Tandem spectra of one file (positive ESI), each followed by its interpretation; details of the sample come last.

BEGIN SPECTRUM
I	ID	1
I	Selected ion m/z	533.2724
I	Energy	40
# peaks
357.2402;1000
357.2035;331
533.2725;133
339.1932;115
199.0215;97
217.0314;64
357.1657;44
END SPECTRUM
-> Neutral losses: C6H8O6 to 357.2402. Ion formula C27H42NaO9+; adduct and structure open. A better scan would help confirm this.

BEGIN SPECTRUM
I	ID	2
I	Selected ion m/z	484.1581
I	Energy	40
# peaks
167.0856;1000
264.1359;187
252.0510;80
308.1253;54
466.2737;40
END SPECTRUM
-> Formula candidates: C18H31NO12P+ (score 0.51, explains 86%). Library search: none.

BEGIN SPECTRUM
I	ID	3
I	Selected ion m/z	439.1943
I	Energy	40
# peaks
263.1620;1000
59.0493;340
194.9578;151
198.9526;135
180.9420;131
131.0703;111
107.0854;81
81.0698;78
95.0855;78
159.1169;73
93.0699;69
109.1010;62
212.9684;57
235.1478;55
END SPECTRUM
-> Neutral losses: C6H8O6 to 263.1620. Best ion formula, uncertain: C20H32NaO9+.

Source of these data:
Organism listed for the study: Homo sapiens
Data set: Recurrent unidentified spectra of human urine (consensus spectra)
